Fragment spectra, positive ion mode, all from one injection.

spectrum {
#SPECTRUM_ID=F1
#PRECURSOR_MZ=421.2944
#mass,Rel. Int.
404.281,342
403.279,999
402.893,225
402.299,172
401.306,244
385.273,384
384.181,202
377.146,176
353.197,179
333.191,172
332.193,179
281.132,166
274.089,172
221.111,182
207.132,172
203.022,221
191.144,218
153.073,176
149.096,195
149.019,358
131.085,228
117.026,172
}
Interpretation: Tentative composition C25H41O5+. A better scan would help confirm this. Some main peaks are unassigned, so the spectrum may be mixed. tR 440 s.

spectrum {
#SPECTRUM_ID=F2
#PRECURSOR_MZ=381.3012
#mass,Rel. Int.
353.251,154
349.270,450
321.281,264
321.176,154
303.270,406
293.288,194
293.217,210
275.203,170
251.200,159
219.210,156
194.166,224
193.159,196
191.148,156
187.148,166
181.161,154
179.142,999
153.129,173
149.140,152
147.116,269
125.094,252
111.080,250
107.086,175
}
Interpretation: Tentative composition C23H41O4+. (p = 0.60). tR 441 s.
Annotated peaks: 107.086 C8H11+; 111.080 C7H11O+; 125.094 C8H13O+; 147.116 C11H15+; 153.129 C10H17O+; 179.142 C12H19O+; 187.148 C14H19+; 193.159 C13H21O+; 219.210 C16H27+; 251.200 C16H27O2+; 303.270 C21H35O+; 321.281 C21H37O2+; 349.270 C22H37O3+

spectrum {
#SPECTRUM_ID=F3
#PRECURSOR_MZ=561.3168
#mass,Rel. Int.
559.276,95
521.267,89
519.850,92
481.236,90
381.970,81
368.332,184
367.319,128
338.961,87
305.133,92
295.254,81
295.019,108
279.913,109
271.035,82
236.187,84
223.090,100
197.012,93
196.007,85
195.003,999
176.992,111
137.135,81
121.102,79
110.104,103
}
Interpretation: Tentatively the lipid LPG 20:1 (C26H51O9P, [M+Na]+). (p = 0.58). tR 443 s.
Annotated peaks: 121.102 C9H13+; 176.992 C3H7NaO5P+

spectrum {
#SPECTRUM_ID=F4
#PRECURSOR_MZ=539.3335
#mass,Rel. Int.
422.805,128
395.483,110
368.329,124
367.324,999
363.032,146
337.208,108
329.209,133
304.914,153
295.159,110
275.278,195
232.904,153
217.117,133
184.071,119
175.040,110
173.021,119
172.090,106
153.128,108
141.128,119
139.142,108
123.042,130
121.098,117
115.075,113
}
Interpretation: Tentatively the lipid LPG 20:1 (C26H51O9P, [M+H]+). A better scan would help confirm this. (p = 0.67). tR 443 s.
Annotated peaks: 115.075 C6H11O2+; 141.128 C9H17O+; 153.128 C10H17O+; 173.021 C3H10O6P+; 175.040 C10H7O3+; 329.209 C14H34O6P+; 367.324 C23H43O3+

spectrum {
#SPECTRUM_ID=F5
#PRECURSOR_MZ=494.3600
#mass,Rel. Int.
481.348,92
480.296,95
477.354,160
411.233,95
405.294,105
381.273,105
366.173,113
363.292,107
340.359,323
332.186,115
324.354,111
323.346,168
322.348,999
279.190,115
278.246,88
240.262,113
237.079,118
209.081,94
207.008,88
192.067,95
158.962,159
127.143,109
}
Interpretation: Probably LPE O-20:1, C25H52NO6P, as [M+H]+. (p = 0.75). tR 455 s.
Annotated peaks: 322.348 C22H44N+; 340.359 C22H46NO+; 363.292 C23H39O3+; 381.273 C19H42O5P+

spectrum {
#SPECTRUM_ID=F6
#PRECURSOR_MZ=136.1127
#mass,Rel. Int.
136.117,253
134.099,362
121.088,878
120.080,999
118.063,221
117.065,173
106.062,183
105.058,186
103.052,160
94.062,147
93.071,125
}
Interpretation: Composition C9H14N+; not identified further. Likely class: Pyridines and derivatives. A better scan would help confirm this. (p = 0.96). tR 456 s.
Annotated peaks: 93.071 C7H9+; 120.080 C8H10N+

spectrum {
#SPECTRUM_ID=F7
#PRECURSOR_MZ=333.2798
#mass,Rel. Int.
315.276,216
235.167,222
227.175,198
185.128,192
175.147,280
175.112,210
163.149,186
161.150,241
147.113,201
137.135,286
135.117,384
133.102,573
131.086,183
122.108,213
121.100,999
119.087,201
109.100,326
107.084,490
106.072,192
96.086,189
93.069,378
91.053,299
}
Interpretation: Tentative composition C22H37O2+. (p = 0.87). tR 504 s.
Annotated peaks: 91.053 C7H7+; 93.069 C7H9+; 109.100 C8H13+; 119.087 C9H11+; 121.100 C9H13+; 131.086 C10H11+; 133.102 C10H13+; 135.117 C10H15+; 163.149 C12H19+; 175.112 C12H15O+; 175.147 C13H19+; 235.167 C15H23O2+

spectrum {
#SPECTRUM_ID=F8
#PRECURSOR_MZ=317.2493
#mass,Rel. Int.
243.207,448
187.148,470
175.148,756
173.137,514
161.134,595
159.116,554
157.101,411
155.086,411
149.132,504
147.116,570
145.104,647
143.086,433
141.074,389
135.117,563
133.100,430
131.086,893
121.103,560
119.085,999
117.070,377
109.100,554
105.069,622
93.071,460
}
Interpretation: Probably FA 20:5 methyl ester, C21H32O2, as [M+H]+. (p = 0.79). tR 508 s.
Annotated peaks: 93.071 C7H9+; 105.069 C8H9+; 109.100 C8H13+; 117.070 C9H9+; 119.085 C9H11+; 131.086 C10H11+; 133.100 C10H13+; 135.117 C10H15+; 143.086 C11H11+; 147.116 C11H15+; 149.132 C11H17+; 155.086 C12H11+; 157.101 C12H13+; 159.116 C12H15+; 161.134 C12H17+; 175.148 C13H19+; 187.148 C14H19+

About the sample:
Organism or sample type: Acropora yongei
Instrument: maXis
Preparation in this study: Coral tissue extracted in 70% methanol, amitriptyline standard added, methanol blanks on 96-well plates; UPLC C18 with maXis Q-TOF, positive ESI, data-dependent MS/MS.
This injection: method: C18 UPLC, positive ESI, maXis Q-TOF; material: coral tissue extract; extract: 70% methanol
Title: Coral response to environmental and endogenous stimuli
Tags: coral, bleaching, growth, ontogeny
Repository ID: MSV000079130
